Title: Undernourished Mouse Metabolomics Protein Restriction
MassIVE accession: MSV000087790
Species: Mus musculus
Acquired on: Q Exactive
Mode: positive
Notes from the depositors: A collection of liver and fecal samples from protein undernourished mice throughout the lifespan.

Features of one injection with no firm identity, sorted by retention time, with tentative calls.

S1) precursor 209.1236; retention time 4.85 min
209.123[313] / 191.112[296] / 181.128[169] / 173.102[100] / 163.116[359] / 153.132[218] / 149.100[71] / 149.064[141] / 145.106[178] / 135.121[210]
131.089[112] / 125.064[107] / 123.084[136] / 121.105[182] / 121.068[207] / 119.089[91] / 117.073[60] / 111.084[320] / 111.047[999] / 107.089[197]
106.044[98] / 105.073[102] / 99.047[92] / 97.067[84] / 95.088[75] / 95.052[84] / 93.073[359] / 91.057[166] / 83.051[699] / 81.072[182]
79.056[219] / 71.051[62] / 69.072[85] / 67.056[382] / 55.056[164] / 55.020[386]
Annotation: Neutral losses: H2O to 191.112, CO to 181.128, 2 H2O to 173.102.

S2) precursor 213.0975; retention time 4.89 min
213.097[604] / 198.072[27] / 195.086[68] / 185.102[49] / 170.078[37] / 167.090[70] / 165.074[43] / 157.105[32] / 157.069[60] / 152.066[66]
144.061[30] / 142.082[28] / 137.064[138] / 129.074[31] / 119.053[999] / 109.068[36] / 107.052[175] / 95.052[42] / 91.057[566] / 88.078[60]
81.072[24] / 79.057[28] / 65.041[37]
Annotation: Tentative composition C8H13N4O3+. The call may need more than this one scan. Some main peaks are unassigned, so the spectrum may be mixed.

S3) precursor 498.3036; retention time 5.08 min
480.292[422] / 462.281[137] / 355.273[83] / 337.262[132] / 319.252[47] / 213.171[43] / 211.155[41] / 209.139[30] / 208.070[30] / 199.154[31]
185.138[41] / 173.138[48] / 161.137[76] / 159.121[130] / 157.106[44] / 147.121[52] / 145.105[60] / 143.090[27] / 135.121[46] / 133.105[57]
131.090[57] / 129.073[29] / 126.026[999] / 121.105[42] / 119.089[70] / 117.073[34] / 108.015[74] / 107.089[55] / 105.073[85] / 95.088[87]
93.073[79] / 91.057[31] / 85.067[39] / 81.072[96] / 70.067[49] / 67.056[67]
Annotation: Neutral losses: H2O to 480.292, 2 H2O to 462.281.

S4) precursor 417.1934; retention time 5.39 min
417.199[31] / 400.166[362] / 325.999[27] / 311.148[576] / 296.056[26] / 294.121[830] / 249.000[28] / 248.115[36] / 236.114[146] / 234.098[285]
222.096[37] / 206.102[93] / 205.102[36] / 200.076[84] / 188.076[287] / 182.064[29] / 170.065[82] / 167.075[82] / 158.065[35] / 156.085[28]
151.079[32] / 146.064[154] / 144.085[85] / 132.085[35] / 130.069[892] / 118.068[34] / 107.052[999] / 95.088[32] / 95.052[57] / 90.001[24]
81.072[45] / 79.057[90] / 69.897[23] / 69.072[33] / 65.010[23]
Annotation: Neutral losses: NH3 to 400.166. Ranked ion formulas (unconfirmed): C19H30N4NaO3S+ (score 0.18, explains 61%).

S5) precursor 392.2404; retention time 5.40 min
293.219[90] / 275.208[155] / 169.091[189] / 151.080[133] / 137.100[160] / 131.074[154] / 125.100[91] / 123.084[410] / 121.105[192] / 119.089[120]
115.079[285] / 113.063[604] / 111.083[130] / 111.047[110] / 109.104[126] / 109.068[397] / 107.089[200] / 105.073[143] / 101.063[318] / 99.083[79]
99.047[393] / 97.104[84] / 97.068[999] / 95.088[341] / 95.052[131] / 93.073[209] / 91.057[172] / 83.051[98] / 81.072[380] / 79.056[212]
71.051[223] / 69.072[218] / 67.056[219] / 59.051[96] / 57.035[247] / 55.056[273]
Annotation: Tentative composition C20H35NNaO5+. This ion alone may not settle the call. Some main peaks are unassigned, so the spectrum may be mixed.

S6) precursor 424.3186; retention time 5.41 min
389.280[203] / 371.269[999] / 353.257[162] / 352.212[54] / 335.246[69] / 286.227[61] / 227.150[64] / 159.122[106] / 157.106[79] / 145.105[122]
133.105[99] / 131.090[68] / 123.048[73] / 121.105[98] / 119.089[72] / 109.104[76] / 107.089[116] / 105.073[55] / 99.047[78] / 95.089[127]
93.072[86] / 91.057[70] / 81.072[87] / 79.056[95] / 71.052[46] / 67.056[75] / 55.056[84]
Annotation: Tentative composition C23H42N3O4+. This scan alone may not settle the call. Estimated probability 0.75.
Peak assignments: 353.257 C23H33N2O+ loss of H9NO3 | 371.269 C23H35N2O2+ loss of 2 H2O + NH3 | 389.280 C23H37N2O3+ loss of H2O + NH3

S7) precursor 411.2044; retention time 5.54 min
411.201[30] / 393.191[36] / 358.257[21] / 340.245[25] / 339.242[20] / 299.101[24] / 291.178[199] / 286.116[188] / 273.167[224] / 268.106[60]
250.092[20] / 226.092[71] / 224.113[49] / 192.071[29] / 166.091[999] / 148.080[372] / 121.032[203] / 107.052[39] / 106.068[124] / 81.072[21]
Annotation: Tentative composition C16H38NaO6P2+. This ion alone may not settle the call.

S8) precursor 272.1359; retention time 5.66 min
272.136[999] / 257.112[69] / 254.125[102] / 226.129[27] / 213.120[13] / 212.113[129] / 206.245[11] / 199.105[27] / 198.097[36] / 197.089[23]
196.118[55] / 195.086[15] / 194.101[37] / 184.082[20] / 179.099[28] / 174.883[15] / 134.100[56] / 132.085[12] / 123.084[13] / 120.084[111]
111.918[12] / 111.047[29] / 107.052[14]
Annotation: Neutral losses: H2O to 254.125, CH2O2 to 226.129.

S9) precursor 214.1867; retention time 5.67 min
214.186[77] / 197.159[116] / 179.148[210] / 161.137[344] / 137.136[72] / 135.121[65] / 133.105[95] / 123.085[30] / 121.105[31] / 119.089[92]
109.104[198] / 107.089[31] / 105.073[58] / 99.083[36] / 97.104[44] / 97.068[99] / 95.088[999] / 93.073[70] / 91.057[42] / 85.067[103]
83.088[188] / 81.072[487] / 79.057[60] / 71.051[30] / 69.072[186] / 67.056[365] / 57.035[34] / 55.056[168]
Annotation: Neutral losses: NH3 to 197.159, H2O + NH3 to 179.148.

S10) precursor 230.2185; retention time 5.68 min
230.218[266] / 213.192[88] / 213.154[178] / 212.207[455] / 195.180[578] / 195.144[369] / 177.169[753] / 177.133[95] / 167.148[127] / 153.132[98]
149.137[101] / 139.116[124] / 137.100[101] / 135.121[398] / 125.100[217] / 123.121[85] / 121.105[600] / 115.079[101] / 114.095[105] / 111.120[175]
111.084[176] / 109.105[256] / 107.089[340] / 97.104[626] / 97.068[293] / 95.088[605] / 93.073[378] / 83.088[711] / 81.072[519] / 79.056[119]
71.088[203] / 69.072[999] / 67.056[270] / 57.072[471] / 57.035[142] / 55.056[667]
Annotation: Neutral losses: H2O to 212.207, H2O + NH3 to 195.180.

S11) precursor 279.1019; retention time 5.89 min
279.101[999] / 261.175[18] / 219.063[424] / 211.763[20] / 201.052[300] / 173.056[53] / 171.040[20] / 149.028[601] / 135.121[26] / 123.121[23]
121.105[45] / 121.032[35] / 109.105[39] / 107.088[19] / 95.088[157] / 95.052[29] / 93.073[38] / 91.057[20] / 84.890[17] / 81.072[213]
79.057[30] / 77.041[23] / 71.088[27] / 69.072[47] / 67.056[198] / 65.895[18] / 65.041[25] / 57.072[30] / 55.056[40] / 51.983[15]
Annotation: Tentative composition C18H15O3+. Possibly formed in the source. Some main peaks are unassigned, so the spectrum may be mixed.

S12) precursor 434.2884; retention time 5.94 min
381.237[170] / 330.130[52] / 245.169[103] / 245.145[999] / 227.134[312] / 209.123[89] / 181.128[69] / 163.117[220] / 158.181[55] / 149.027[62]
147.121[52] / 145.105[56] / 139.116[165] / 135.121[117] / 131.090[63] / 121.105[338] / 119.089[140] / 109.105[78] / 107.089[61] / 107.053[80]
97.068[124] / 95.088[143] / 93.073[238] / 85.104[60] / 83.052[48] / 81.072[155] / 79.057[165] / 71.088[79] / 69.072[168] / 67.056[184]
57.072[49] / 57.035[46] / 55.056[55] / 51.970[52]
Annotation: Composition C23H41NNaO5+; not identified further. This ion alone may not settle the call. Some main peaks are unassigned, so the spectrum may be mixed.

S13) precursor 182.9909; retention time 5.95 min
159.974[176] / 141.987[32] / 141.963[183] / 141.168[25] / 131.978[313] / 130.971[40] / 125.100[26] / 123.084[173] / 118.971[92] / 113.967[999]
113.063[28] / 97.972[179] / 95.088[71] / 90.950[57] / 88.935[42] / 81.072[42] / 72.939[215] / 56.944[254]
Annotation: Reads as inorganic or metal-containing ion. Estimated probability 0.80.

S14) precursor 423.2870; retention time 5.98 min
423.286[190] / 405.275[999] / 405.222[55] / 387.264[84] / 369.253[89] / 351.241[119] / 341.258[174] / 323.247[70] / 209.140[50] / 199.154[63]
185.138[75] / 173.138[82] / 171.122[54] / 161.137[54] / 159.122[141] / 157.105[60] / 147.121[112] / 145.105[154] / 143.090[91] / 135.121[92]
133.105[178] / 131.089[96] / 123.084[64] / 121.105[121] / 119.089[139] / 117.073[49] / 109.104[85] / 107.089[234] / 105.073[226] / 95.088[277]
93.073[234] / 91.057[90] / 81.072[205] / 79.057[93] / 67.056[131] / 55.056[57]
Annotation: Neutral losses: H2O to 405.275. Ranked ion formulas (unconfirmed): C23H39N2O5+ (score 0.12, explains 21%).

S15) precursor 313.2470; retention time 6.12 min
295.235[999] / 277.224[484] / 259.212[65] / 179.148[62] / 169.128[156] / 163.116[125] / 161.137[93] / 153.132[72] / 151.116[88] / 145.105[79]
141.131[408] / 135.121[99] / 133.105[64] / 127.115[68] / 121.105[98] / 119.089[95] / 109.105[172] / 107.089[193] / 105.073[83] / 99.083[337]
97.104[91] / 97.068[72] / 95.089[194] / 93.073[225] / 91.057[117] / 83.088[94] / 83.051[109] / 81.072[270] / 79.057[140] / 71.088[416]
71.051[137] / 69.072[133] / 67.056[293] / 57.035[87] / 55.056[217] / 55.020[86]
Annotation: Neutral losses: H2O to 295.235, 2 H2O to 277.224.

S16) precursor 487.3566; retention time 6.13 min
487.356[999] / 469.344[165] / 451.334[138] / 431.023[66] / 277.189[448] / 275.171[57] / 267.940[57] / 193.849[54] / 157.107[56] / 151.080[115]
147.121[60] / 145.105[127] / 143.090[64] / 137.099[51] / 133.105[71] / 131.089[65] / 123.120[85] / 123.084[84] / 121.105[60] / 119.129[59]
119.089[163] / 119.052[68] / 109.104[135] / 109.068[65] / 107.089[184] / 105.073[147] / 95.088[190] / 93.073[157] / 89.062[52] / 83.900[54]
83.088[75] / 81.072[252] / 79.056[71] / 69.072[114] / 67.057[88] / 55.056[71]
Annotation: Neutral losses: 2 H2O to 451.334. By mass alone: 119.129 C4H15N4+.
